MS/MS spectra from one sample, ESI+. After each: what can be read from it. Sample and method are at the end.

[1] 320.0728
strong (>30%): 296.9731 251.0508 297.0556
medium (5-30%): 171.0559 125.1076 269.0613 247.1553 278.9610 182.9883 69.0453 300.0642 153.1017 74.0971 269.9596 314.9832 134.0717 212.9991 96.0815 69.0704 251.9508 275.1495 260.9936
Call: By mass alone: 69.0704 C5H9+, 69.0453 C3H5N2+. Retention time: 0.9 min.

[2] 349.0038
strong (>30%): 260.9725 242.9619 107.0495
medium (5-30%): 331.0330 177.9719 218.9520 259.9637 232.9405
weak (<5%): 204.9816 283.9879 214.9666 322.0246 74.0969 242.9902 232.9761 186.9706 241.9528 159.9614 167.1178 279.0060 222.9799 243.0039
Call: Reads as inorganic or metal-containing ion. Retention time: 1.1 min.

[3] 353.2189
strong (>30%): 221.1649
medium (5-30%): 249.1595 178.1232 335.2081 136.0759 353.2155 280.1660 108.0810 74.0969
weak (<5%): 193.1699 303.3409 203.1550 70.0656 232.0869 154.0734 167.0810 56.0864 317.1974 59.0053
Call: Tentative composition C17H29N4O4+. Retention time: 1.3 min.
Peak assignments: 74.0969: C4H12N+ | 108.0810: C7H10N+ | 136.0759: C8H10NO+ | 178.1232: C11H16NO+ loss of C6H13N3O3 | 193.1699: C12H21N2+ loss of C5H8N2O4 | 203.1550: C13H19N2+ loss of C4H10N2O4 | 221.1649: C13H21N2O+ loss of C4H8N2O3 | 249.1595: C14H21N2O2+ loss of C3H8N2O2 | 280.1660: C14H22N3O3+ loss of C3H7NO | 335.2081: C17H27N4O3+ loss of H2O | 353.2155: precursor

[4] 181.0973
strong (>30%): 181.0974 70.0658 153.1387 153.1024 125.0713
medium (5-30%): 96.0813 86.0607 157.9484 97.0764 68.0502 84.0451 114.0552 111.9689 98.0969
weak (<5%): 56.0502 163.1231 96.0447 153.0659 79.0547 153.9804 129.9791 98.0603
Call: Composition C9H13N2O2+; not identified further. This scan alone may not settle the call. Retention time: 0.5 min.
Peak assignments: 56.0502: C3H6N+ loss of C6H7NO2 | 68.0502: C4H6N+ loss of C5H7NO2 | 70.0658: C4H8N+ loss of C5H5NO2 | 79.0547: C6H7+ loss of C3H6N2O2 | 84.0451: C4H6NO+ loss of C5H7NO | 86.0607: C4H8NO+ loss of C5H5NO | 96.0447: C5H6NO+ loss of C4H7NO | 96.0813: C6H10N+ loss of C3H3NO2 | 97.0764: C5H9N2+ loss of C4H4O2 | 98.0603: C5H8NO+ loss of C4H5NO | 98.0969: C6H12N+ loss of C3HNO2 | 114.0552: C5H8NO2+ loss of C4H5N | 125.0713: C6H9N2O+ loss of C3H4O | 153.0659: C7H9N2O2+ loss of C2H4 | 153.1024: C8H13N2O+ loss of CO | 181.0974: precursor

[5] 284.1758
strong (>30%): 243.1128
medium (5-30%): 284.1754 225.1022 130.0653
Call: Losses from the precursor: C3H9N to 225.1022. By mass alone: 130.0653 C9H8N+. Retention time: 2.2 min.

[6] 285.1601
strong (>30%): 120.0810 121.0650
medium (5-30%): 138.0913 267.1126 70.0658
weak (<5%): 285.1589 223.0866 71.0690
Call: Tentatively 2-amino-N-[2-(4-hydroxyphenyl)ethyl]-3-phenylpropanamide, NC(Cc1ccccc1)C(=O)NCCc1ccc(O)cc1 (C17H20N2O2, [M+H]+). Class: Carboxylic acids and derivatives. Retention time: 1.9 min.
Peak assignments: 70.0658: C4H8N+ | 120.0810: C8H10N+ loss of C9H11NO2 | 121.0650: C8H9O+ loss of C9H12N2O | 138.0913: C8H12NO+ loss of C9H9NO | 285.1589: precursor
Chance of each structure for C17H20N2O2 [M+H]+: 2-amino-N-[2-(4-hydroxyphenyl)ethyl]-3-phenylpropanamide, NC(Cc1ccccc1)C(=O)NCCc1ccc(O)cc1 0.63 | not listed 0.37

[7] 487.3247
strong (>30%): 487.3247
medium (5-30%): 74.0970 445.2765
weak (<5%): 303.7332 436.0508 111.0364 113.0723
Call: Tentative composition C24H48NaO8+. This ion alone may not settle the call. Retention time: 4.6 min.

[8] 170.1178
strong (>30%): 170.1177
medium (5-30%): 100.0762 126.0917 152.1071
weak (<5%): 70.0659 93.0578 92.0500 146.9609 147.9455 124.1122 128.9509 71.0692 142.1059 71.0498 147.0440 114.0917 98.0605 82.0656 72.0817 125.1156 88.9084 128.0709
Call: Likely formula C9H15NO2 ([M+H]+, ion C9H16NO2+). Retention time: 1.3 min.
Peak assignments: 70.0659: C4H8N+ loss of C5H8O2 | 71.0498: C4H7O+ loss of C5H9NO | 72.0817: C4H10N+ loss of C5H6O2 | 82.0656: C5H8N+ loss of C4H8O2 | 92.0500: C6H6N+ loss of C3H10O2 | 93.0578: C6H7N+• | 98.0605: C5H8NO+ loss of C4H8O | 100.0762: C5H10NO+ loss of C4H6O | 114.0917: C6H12NO+ loss of C3H4O | 124.1122: C8H14N+ loss of CH2O2 | 126.0917: C7H12NO+ loss of C2H4O | 128.0709: C6H10NO2+ loss of C3H6 | 152.1071: C9H14NO+ loss of H2O | 170.1177: precursor

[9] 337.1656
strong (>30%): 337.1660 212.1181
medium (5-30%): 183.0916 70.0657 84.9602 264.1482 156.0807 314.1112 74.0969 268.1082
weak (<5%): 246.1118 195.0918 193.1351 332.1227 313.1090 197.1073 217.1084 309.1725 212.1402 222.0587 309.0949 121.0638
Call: Likely formula C19H20N4O2 ([M+H]+, ion C19H21N4O2+). Retention time: 1.6 min.
Peak assignments: 70.0657: C4H8N+ | 74.0969: C4H12N+ | 156.0807: C11H10N+ loss of C8H11N3O2 | 183.0916: C12H11N2+ loss of C7H10N2O2 | 195.0918: C13H11N2+ loss of C6H10N2O2 | 197.1073: C13H13N2+ loss of C6H8N2O2 | 212.1181: C13H14N3+ loss of C6H7NO2 | 217.1084: C11H13N4O+ loss of C8H8O | 246.1118: C12H14N4O2+• | 268.1082: C15H14N3O2+ loss of C4H7N | 309.1725: C18H21N4O+ loss of CO | 337.1660: precursor
Chance of each structure for C19H20N4O2 [M+H]+: O=C1C2Cc3[nH]cnc3C(Cc3ccccc3)N2C(=O)C2CCCN12 (in silico) 0.11 | O=C1NC(Cc2ncn3c2CCc2ccccc2-3)C(=O)N2CCCC12 (in silico) 0.04 | not listed 0.85

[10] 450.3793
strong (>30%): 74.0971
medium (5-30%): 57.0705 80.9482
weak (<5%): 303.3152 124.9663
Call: Tentative composition C24H52NO6+. This ion alone may not settle the call. Retention time: 5.3 min.
Peak assignments: 57.0705: C4H9+ | 74.0971: C4H12N+

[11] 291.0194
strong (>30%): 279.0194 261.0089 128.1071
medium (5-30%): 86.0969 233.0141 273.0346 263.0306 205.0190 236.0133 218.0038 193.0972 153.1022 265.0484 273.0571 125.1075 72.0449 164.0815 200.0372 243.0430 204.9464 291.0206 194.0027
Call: Reads as iron adduct ion (FeC12H13NO4+). Retention time: 0.6 min.

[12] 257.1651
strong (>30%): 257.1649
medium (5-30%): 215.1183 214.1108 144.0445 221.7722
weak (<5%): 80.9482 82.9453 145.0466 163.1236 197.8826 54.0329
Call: Likely formula C16H20N2O ([M+H]+, ion C16H21N2O+). Retention time: 3.8 min.
Peak assignments: 144.0445: C9H6NO+ loss of C7H15N | 163.1236: C10H15N2+ loss of C6H6O | 214.1108: C13H14N2O+• | 215.1183: C13H15N2O+ loss of C3H6 | 257.1649: precursor

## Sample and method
Sample origin: Bacillus subtilis
Treatment: sulfadimethoxine
Study: ChemProp2-Xenobiotic Metabolism
